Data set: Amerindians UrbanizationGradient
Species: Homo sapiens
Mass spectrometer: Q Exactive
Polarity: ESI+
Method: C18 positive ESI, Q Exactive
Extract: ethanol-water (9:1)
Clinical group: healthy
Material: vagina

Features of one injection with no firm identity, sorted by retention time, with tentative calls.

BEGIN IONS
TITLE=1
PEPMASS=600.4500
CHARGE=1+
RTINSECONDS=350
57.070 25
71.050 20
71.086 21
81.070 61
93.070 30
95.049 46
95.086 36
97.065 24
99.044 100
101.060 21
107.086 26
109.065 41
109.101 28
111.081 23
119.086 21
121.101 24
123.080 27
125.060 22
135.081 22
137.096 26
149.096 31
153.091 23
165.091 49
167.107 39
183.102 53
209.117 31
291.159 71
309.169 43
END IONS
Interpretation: C33H62NO8+; most likely C33H58O8 as [M+NH4]+. No structure assigned. A better scan would help confirm this. (p = 0.84)

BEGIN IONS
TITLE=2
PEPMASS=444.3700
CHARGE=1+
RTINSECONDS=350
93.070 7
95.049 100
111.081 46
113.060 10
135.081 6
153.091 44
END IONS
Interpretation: Assigned ions: 153.091 C9H13O2+, 111.081 C7H11O+, 95.049 C6H7O+. Tentative composition C25H50NO5+. (p = 0.69)

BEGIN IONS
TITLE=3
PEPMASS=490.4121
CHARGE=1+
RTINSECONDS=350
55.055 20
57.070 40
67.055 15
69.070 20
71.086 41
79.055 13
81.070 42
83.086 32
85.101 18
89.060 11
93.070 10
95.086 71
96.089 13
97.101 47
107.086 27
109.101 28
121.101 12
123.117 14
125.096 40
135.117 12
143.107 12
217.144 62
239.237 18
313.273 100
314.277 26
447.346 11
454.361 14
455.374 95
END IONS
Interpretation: Mass differences fit H2O + NH3 to 455.374. Peaks explained: 455.374 C27H51O5+, 313.273 C19H37O3+. Tentative composition C27H56NO6+.

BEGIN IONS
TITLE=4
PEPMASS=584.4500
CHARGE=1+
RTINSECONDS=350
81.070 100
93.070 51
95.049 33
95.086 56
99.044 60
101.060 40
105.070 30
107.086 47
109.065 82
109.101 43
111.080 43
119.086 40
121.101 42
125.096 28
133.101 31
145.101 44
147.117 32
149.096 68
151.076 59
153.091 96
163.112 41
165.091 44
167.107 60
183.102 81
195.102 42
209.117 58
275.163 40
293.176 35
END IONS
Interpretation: Fragments: 183.102 C10H15O3+, 153.091 C9H13O2+, 149.096 C10H13O+, 109.065 C7H9O+, 99.044 C5H7O2+, 81.070 C6H9+. C33H62NO7+; most likely C33H58O7 as [M+NH4]+. No structure assigned. (p = 0.88)

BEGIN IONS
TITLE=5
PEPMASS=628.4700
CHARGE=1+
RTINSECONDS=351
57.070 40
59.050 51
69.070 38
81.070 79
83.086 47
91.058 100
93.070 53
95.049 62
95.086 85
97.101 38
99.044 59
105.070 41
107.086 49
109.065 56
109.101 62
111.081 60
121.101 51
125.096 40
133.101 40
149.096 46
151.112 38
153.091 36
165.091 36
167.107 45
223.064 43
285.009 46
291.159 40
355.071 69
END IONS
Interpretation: Tentative composition C35H67NO6P+. Another ion of the same compound would help confirm this. (p = 0.66)

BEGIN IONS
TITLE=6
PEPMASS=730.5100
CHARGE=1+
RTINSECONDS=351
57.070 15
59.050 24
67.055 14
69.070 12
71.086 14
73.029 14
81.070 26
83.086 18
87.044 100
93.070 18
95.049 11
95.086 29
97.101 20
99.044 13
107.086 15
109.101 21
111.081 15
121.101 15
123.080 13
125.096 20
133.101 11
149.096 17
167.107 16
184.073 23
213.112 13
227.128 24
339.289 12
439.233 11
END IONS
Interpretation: Tentative composition C39H72NO11+.

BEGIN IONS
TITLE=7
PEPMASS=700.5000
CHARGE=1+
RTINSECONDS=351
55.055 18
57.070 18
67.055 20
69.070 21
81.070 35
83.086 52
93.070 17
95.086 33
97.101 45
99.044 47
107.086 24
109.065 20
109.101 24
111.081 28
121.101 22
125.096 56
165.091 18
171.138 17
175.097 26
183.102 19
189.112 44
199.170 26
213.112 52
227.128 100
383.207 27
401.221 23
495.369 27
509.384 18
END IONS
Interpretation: Main product ions: 227.128 C12H19O4+, 213.112 C11H17O4+. Tentative composition C38H70NO10+.

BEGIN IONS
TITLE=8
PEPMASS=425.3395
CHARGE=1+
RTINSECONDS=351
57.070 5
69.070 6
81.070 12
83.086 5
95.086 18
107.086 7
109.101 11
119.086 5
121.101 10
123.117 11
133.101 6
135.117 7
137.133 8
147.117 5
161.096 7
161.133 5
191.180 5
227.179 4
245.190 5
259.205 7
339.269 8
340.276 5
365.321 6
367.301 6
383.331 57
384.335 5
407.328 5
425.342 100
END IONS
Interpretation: Tentative composition C29H45O2+. Class: Steroids and steroid derivatives. A better scan would help confirm this. (p = 0.89)

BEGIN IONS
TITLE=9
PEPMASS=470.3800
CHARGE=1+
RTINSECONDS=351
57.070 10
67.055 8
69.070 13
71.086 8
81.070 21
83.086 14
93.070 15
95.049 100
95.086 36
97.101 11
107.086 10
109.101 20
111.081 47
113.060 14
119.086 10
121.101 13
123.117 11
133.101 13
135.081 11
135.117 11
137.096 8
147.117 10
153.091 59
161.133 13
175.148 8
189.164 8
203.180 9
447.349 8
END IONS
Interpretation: Low-mass fragments fit 109.101 C8H13+, 95.086 C7H11+, 93.070 C7H9+, 83.086 C6H11+, 81.070 C6H9+.

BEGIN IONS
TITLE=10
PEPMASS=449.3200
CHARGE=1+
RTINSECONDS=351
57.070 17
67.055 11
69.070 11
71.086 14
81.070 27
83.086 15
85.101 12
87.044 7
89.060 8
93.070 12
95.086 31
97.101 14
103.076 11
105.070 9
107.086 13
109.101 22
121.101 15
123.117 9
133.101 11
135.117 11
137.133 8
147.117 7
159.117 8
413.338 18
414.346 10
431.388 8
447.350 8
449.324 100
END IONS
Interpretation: Low-mass fragments fit 109.101 C8H13+, 95.086 C7H11+, 83.086 C6H11+, 81.070 C6H9+, 57.070 C4H9+. Ranked ion formulas (unconfirmed): C34H41+ (score 0.25, explains 86%).

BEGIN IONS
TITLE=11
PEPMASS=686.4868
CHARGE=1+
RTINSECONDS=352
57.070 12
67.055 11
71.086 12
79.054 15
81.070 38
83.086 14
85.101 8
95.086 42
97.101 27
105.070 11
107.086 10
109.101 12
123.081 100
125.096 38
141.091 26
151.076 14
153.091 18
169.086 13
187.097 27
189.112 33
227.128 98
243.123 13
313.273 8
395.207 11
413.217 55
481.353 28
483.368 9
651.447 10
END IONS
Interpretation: Fragments: 413.217 C21H33O8+, 227.128 C12H19O4+, 95.086 C7H11+, 81.070 C6H9+. Tentative composition C37H68NO10+.

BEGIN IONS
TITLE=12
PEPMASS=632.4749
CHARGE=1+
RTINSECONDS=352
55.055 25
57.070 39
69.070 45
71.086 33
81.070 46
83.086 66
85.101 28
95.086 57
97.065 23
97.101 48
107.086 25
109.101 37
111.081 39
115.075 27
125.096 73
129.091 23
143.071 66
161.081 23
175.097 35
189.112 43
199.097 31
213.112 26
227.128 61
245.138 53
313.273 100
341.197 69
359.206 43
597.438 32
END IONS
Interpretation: Mass differences fit H2O + NH3 to 597.438. Fragment formulas: 341.197 C18H29O6+, 313.273 C19H37O3+, 143.071 C7H11O3+, 83.086 C6H11+. Tentative composition C34H66NO9+.

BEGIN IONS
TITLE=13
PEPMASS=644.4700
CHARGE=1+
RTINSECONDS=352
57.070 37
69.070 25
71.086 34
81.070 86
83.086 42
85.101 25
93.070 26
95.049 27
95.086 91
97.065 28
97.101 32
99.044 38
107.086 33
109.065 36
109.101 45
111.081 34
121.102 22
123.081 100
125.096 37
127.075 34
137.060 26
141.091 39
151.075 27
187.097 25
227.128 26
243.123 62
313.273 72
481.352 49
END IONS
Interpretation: Main product ions: 313.273 C19H37O3+, 95.086 C7H11+, 81.070 C6H9+. C35H66NO9+; most likely C35H62O9 as [M+NH4]+. No structure assigned. (p = 0.78)

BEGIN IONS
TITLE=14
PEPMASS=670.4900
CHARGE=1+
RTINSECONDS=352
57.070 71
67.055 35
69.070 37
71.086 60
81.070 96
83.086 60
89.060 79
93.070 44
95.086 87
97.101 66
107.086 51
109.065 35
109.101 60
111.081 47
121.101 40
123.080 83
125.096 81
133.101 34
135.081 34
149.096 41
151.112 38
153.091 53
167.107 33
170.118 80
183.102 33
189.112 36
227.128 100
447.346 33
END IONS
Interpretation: Tentative composition C37H68NO9+. Another ion of the same compound would help confirm this. (p = 0.72)

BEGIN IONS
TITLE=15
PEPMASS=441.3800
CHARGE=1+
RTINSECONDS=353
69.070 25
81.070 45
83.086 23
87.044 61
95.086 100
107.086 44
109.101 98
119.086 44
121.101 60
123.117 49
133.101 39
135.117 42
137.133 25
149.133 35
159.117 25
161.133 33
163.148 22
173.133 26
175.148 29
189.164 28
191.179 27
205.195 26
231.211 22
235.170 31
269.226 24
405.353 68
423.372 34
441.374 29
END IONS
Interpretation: Low-mass fragments fit 123.117 C9H15+, 109.101 C8H13+, 95.086 C7H11+, 87.044 C4H7O2+, 81.070 C6H9+.

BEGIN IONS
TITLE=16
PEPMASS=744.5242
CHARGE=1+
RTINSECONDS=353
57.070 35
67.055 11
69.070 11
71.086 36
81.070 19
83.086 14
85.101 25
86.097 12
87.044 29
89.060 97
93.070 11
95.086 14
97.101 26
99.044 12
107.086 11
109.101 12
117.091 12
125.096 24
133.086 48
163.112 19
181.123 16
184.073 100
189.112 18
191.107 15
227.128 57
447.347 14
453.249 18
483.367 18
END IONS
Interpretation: Low-mass fragments fit 97.101 C7H13+, 89.060 C4H9O2+, 87.044 C4H7O2+, 71.086 C5H11+, 57.070 C4H9+. Commonly read as 89.060 (polyethylene glycol unit), though other structures fit.

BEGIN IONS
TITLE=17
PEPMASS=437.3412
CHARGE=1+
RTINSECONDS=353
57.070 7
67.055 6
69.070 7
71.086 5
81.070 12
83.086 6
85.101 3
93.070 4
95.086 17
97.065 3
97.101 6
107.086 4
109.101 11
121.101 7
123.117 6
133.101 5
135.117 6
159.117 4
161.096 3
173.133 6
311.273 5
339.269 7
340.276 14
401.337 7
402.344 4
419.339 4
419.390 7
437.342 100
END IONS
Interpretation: Fragment formulas: 109.101 C8H13+, 95.086 C7H11+, 81.070 C6H9+. Tentative composition C30H45O2+. (p = 0.77)

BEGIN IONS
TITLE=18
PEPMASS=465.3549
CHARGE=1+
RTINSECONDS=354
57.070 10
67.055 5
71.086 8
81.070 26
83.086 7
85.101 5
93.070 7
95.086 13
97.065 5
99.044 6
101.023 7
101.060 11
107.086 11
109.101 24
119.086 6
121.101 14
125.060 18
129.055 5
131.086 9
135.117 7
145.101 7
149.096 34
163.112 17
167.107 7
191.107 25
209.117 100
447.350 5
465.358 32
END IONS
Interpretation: Tentative composition C28H49O5+. Possibly formed in the source. (p = 0.82)

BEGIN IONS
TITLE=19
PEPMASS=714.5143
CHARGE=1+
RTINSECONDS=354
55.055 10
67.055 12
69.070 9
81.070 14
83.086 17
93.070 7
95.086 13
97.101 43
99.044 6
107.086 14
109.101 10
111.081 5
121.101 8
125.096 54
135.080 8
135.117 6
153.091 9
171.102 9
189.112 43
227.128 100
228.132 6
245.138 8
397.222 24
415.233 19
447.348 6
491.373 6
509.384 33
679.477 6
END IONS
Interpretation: Main product ions: 509.384 C30H53O6+, 227.128 C12H19O4+, 189.112 C9H17O4+, 97.101 C7H13+. Tentative composition C39H72NO10+.
